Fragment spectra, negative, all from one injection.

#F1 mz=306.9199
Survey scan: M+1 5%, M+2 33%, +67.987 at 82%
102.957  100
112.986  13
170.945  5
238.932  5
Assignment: Likely inorganic or metal-containing ion. RT 83 s. Collision energy 28.

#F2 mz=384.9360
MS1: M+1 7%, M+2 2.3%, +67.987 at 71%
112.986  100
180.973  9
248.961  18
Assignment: Reads as salt cluster ion (C6O6F9Na2-). RT 83 s. Collision energy 28.

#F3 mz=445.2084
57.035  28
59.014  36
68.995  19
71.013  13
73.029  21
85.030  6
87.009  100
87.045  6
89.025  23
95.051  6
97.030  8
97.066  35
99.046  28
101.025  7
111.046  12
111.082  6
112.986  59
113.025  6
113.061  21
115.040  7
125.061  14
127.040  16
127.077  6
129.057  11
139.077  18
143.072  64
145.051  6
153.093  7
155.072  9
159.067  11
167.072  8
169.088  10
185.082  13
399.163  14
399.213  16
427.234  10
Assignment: Ion formula probably C21H33O10-. The spectrum may be mixed. RT 89 s. Collision energy 28.
Peaks:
  57.035: C3H5O-
  59.014: C2H3O2-
  71.013: C3H3O2-
  73.029: C3H5O2-
  85.030: C4H5O2-
  87.009: C3H3O3-
  87.045: C4H7O2-
  89.025: C3H5O3-
  95.051: C6H7O-
  97.030: C5H5O2-
  97.066: C6H9O-
  99.046: C5H7O2-
  101.025: C4H5O3-
  111.046: C6H7O2-
  111.082: C7H11O-
  113.025: C5H5O3-
  113.061: C6H9O2-
  115.040: C5H7O3-
  125.061: C7H9O2-
  127.040: C6H7O3-
  127.077: C7H11O2-
  129.057: C6H9O3-
  139.077: C8H11O2-
  143.072: C7H11O3-
  145.051: C6H9O4-
  153.093: C9H13O2-
  155.072: C8H11O3-
  159.067: C7H11O4-
  167.072: C9H11O3-
  169.088: C9H13O3-
  185.082: C9H13O4-

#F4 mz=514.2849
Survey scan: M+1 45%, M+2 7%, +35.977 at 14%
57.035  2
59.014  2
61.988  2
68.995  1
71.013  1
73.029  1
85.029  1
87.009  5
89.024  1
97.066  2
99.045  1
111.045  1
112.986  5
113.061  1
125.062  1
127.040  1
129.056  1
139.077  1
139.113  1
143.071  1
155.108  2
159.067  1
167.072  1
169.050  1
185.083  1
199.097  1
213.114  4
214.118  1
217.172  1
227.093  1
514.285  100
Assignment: Low-mass fragments fit 159.067 C7H11O4-, 155.108 C9H15O2-, 143.071 C7H11O3-, 139.113 C9H15O-, 129.056 C6H9O3-, 127.040 C6H7O3-, 125.062 C7H9O2-, 111.045 C6H7O2-, 99.045 C5H7O2-, 97.066 C6H9O-, 89.024 C3H5O3-, 87.009 C3H3O3-, 85.029 C4H5O2-, 59.014 C2H3O2-, 57.035 C3H5O-. Often a marker: 89.024 (lactate); isomers are possible. RT 91 s. Collision energy 28.

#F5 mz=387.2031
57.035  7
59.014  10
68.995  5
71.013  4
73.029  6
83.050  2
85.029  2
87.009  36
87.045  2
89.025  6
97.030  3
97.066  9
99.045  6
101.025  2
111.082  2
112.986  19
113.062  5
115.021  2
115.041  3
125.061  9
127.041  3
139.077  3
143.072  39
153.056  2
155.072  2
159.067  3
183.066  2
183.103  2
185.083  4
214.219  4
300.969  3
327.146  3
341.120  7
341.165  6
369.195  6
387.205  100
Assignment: Low-mass fragments fit 155.072 C8H11O3-, 143.072 C7H11O3-, 139.077 C8H11O2-, 127.041 C6H7O3-, 125.061 C7H9O2-, 115.041 C5H7O3-, 113.062 C6H9O2-, 99.045 C5H7O2-, 97.066 C6H9O-, 97.030 C5H5O2-, 89.025 C3H5O3-, 87.009 C3H3O3-, 85.029 C4H5O2-, 73.029 C3H5O2-, 59.014 C2H3O2-, 57.035 C3H5O-. The spectrum may be mixed. RT 86 s. Collision energy 28.

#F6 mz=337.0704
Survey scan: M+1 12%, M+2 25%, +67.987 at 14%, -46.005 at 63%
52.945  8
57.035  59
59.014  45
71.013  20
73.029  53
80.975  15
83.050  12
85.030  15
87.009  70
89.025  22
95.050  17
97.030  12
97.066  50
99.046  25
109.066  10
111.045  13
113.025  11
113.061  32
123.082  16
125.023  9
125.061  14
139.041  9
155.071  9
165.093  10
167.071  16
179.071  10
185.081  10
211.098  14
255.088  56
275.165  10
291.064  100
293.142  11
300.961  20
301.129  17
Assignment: Ion formula probably C13H18ClO8-. RT 87 s. Collision energy 28.
Peaks:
  57.035: C3H5O-
  59.014: C2H3O2-
  71.013: C3H3O2-
  73.029: C3H5O2-
  80.975: CH2ClO2-
  83.050: C5H7O-
  85.030: C4H5O2-
  87.009: C3H3O3-
  89.025: C3H5O3-
  95.050: C6H7O-
  97.030: C5H5O2-
  97.066: C6H9O-
  99.046: C5H7O2-
  109.066: C7H9O-
  111.045: C6H7O2-
  113.025: C5H5O3-
  113.061: C6H9O2-
  123.082: C8H11O-
  125.061: C7H9O2-
  139.041: C7H7O3-
  165.093: C10H13O2-
  167.071: C9H11O3-
  179.071: C10H11O3-
  211.098: C11H15O4-
  255.088: C12H15O6- loss of CH3ClO2
  291.064: C12H16ClO6- loss of CH2O2

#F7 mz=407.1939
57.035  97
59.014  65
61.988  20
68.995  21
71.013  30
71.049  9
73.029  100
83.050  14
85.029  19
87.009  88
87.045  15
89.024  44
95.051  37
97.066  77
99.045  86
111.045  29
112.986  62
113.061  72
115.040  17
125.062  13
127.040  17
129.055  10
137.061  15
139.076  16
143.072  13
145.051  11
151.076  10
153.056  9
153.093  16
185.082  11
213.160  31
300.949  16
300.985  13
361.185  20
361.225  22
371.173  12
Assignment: Candidate ion formulas, none certain: C19H27N4O6- 0.71. Assuming C19H27N4O6-: assigned ions: 371.173 C19H23N4O4-, 185.082 C9H13O4-, 153.093 C9H13O2-, 153.056 C8H9O3-, 151.076 C9H11O2-, 145.051 C6H9O4-, 143.072 C7H11O3-, 139.076 C8H11O2-, 137.061 C8H9O2-, 129.055 C6H9O3-, 127.040 C6H7O3-, 125.062 C7H9O2-, 115.040 C5H7O3-, 113.061 C6H9O2-, 111.045 C6H7O2-, 99.045 C5H7O2-, 97.066 C6H9O-, 95.051 C6H7O-, 89.024 C3H5O3-, 87.045 C4H7O2-, 87.009 C3H3O3-, 85.029 C4H5O2-, 83.050 C5H7O-, 73.029 C3H5O2-, 71.013 C3H3O2-, 59.014 C2H3O2-, 57.035 C3H5O-. The spectrum may be mixed. RT 88 s. Collision energy 28.

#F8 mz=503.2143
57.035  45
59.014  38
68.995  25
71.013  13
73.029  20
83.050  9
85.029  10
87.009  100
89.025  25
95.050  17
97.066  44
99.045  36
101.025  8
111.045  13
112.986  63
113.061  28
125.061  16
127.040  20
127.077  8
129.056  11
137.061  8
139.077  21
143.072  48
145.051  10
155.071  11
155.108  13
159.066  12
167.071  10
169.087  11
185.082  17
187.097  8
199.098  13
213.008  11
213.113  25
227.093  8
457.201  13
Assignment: Ion formula probably C23H35O12-. The spectrum may be mixed. RT 90 s. Collision energy 28.
Peaks:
  57.035: C3H5O-
  59.014: C2H3O2-
  71.013: C3H3O2-
  73.029: C3H5O2-
  83.050: C5H7O-
  85.029: C4H5O2-
  87.009: C3H3O3-
  89.025: C3H5O3-
  95.050: C6H7O-
  97.066: C6H9O-
  99.045: C5H7O2-
  101.025: C4H5O3-
  111.045: C6H7O2-
  113.061: C6H9O2-
  125.061: C7H9O2-
  127.040: C6H7O3-
  127.077: C7H11O2-
  129.056: C6H9O3-
  137.061: C8H9O2-
  139.077: C8H11O2-
  143.072: C7H11O3-
  145.051: C6H9O4-
  155.071: C8H11O3-
  155.108: C9H15O2-
  159.066: C7H11O4-
  167.071: C9H11O3-
  169.087: C9H13O3-
  185.082: C9H13O4-
  187.097: C9H15O4-
  199.098: C10H15O4-
  213.113: C11H17O4-
  227.093: C11H15O5-

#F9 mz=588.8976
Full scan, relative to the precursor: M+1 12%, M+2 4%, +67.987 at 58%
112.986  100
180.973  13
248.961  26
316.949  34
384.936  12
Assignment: Likely inorganic or metal-containing ion. RT 83 s. Collision energy 28.

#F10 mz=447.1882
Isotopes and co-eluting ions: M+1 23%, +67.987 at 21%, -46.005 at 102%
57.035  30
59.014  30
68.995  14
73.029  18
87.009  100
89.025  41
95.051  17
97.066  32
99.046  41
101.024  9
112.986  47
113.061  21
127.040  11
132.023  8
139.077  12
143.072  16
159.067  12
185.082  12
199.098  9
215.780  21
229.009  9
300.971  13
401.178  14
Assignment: Ion formula probably C20H31O11-. RT 84 s. Collision energy 28.
Peaks:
  57.035: C3H5O-
  59.014: C2H3O2-
  73.029: C3H5O2-
  87.009: C3H3O3-
  89.025: C3H5O3-
  95.051: C6H7O-
  97.066: C6H9O-
  99.046: C5H7O2-
  101.024: C4H5O3-
  113.061: C6H9O2-
  127.040: C6H7O3-
  139.077: C8H11O2-
  143.072: C7H11O3-
  159.067: C7H11O4-
  185.082: C9H13O4-
  199.098: C10H15O4-

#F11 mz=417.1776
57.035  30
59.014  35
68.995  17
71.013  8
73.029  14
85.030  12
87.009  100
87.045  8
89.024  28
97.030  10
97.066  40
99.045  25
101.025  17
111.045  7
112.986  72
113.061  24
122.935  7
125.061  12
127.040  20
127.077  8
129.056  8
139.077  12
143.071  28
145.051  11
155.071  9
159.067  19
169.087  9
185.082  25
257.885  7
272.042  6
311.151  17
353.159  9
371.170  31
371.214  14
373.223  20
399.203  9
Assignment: Ion formula probably C19H29O10-. The spectrum may be mixed. RT 85 s. Collision energy 28.
Peaks:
  57.035: C3H5O-
  59.014: C2H3O2-
  71.013: C3H3O2-
  73.029: C3H5O2-
  85.030: C4H5O2-
  87.009: C3H3O3-
  87.045: C4H7O2-
  89.024: C3H5O3-
  97.030: C5H5O2-
  97.066: C6H9O-
  99.045: C5H7O2-
  101.025: C4H5O3-
  111.045: C6H7O2-
  113.061: C6H9O2-
  125.061: C7H9O2-
  127.040: C6H7O3-
  127.077: C7H11O2-
  129.056: C6H9O3-
  139.077: C8H11O2-
  143.071: C7H11O3-
  145.051: C6H9O4-
  155.071: C8H11O3-
  159.067: C7H11O4-
  169.087: C9H13O3-
  185.082: C9H13O4-
  311.151: C16H23O6-
  371.170: C18H27O8- loss of CH2O2

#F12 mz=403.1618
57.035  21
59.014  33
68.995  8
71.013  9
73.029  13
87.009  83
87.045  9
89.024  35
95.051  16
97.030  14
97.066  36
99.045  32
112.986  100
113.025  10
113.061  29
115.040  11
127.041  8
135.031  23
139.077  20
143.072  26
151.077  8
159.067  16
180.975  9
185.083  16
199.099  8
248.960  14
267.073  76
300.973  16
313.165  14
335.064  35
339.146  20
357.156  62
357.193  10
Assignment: Ion formula probably C18H27O10-. The spectrum may be mixed. RT 84 s. Collision energy 28.
Peaks:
  57.035: C3H5O-
  59.014: C2H3O2-
  71.013: C3H3O2-
  73.029: C3H5O2-
  87.009: C3H3O3-
  87.045: C4H7O2-
  89.024: C3H5O3-
  95.051: C6H7O-
  97.030: C5H5O2-
  97.066: C6H9O-
  99.045: C5H7O2-
  113.025: C5H5O3-
  113.061: C6H9O2-
  115.040: C5H7O3-
  127.041: C6H7O3-
  139.077: C8H11O2-
  143.072: C7H11O3-
  151.077: C9H11O2-
  159.067: C7H11O4-
  199.099: C10H15O4-
  267.073: C9H15O9-
  313.165: C16H25O6- loss of C2H2O4
  339.146: C17H23O7- loss of CH2O2 + H2O
  357.156: C17H25O8- loss of CH2O2

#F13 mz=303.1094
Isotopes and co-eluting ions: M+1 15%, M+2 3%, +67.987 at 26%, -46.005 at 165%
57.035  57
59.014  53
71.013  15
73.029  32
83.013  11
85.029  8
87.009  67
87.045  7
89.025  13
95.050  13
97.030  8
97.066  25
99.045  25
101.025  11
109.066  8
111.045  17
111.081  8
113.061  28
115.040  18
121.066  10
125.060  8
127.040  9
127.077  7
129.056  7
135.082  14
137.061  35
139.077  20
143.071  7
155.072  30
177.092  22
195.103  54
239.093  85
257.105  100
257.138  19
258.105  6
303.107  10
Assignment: The ion is C13H19O8-. RT 90 s. Collision energy 28.
Peaks:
  57.035: C3H5O-
  59.014: C2H3O2-
  71.013: C3H3O2-
  73.029: C3H5O2-
  83.013: C4H3O2-
  85.029: C4H5O2-
  87.009: C3H3O3-
  87.045: C4H7O2-
  89.025: C3H5O3-
  95.050: C6H7O-
  97.030: C5H5O2-
  97.066: C6H9O-
  99.045: C5H7O2-
  101.025: C4H5O3-
  109.066: C7H9O-
  111.045: C6H7O2-
  111.081: C7H11O-
  113.061: C6H9O2-
  115.040: C5H7O3-
  121.066: C8H9O-
  125.060: C7H9O2-
  127.040: C6H7O3-
  127.077: C7H11O2-
  129.056: C6H9O3-
  135.082: C9H11O-
  137.061: C8H9O2-
  139.077: C8H11O2-
  143.071: C7H11O3-
  155.072: C8H11O3-
  177.092: C11H13O2-
  195.103: C11H15O3-
  239.093: C12H15O5- loss of CH2O2 + H2O
  303.107: C13H19O8- precursor

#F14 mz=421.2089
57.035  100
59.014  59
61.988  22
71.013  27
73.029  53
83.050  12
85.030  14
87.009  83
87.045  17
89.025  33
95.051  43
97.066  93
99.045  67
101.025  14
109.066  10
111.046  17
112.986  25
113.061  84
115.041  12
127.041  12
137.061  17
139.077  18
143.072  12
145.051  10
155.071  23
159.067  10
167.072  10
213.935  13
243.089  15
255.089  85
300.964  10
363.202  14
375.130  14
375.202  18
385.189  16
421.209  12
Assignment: Ion formula probably C19H33O10-. Another ion of the same compound would help confirm this. The spectrum may be mixed. RT 89 s. Collision energy 28.
Peaks:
  57.035: C3H5O-
  59.014: C2H3O2-
  71.013: C3H3O2-
  73.029: C3H5O2-
  83.050: C5H7O-
  85.030: C4H5O2-
  87.009: C3H3O3-
  87.045: C4H7O2-
  89.025: C3H5O3-
  95.051: C6H7O-
  97.066: C6H9O-
  99.045: C5H7O2-
  101.025: C4H5O3-
  109.066: C7H9O-
  111.046: C6H7O2-
  113.061: C6H9O2-
  115.041: C5H7O3-
  127.041: C6H7O3-
  137.061: C8H9O2-
  139.077: C8H11O2-
  143.072: C7H11O3-
  145.051: C6H9O4-
  155.071: C8H11O3-
  159.067: C7H11O4-
  167.072: C9H11O3-
  363.202: C17H31O8- loss of C2H2O2
  375.202: C18H31O8- loss of CH2O2
  421.209: C19H33O10- precursor

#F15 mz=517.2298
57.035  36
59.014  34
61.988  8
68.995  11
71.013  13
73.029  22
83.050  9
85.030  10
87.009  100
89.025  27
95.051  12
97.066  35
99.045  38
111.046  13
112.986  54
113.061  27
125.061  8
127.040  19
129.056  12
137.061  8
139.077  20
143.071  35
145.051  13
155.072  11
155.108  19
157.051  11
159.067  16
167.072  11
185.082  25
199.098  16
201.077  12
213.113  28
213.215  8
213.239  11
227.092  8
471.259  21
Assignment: Ion formula probably C24H37O12-. The spectrum may be mixed. RT 90 s. Collision energy 28.
Peaks:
  57.035: C3H5O-
  59.014: C2H3O2-
  71.013: C3H3O2-
  73.029: C3H5O2-
  83.050: C5H7O-
  85.030: C4H5O2-
  87.009: C3H3O3-
  89.025: C3H5O3-
  95.051: C6H7O-
  97.066: C6H9O-
  99.045: C5H7O2-
  111.046: C6H7O2-
  113.061: C6H9O2-
  125.061: C7H9O2-
  127.040: C6H7O3-
  129.056: C6H9O3-
  137.061: C8H9O2-
  139.077: C8H11O2-
  143.071: C7H11O3-
  145.051: C6H9O4-
  155.072: C8H11O3-
  155.108: C9H15O2-
  157.051: C7H9O4-
  159.067: C7H11O4-
  167.072: C9H11O3-
  185.082: C9H13O4-
  199.098: C10H15O4-
  201.077: C9H13O5-
  213.113: C11H17O4-
  227.092: C11H15O5-

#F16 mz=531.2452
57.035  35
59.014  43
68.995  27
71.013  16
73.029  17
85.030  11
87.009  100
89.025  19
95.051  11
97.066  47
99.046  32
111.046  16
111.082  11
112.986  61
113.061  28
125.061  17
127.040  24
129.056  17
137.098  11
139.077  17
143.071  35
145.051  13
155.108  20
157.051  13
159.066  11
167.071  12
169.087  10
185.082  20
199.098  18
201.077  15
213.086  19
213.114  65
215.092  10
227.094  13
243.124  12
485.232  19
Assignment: Ion formula probably C25H39O12-. This spectrum alone may not be enough to confirm it. The spectrum may be mixed. RT 90 s. Collision energy 28.
Peaks:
  57.035: C3H5O-
  59.014: C2H3O2-
  71.013: C3H3O2-
  73.029: C3H5O2-
  85.030: C4H5O2-
  87.009: C3H3O3-
  89.025: C3H5O3-
  95.051: C6H7O-
  97.066: C6H9O-
  99.046: C5H7O2-
  111.046: C6H7O2-
  111.082: C7H11O-
  113.061: C6H9O2-
  125.061: C7H9O2-
  127.040: C6H7O3-
  129.056: C6H9O3-
  137.098: C9H13O-
  139.077: C8H11O2-
  143.071: C7H11O3-
  145.051: C6H9O4-
  155.108: C9H15O2-
  157.051: C7H9O4-
  159.066: C7H11O4-
  167.071: C9H11O3-
  169.087: C9H13O3-
  185.082: C9H13O4-
  199.098: C10H15O4-
  201.077: C9H13O5-
  213.114: C11H17O4-
  215.092: C10H15O5-
  227.094: C11H15O5-
  243.124: C12H19O5-

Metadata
Organism or sample type: Mus musculus
Mass spectrometer: Thermo Q Exactive HF hybrid Orbitrap
Preparation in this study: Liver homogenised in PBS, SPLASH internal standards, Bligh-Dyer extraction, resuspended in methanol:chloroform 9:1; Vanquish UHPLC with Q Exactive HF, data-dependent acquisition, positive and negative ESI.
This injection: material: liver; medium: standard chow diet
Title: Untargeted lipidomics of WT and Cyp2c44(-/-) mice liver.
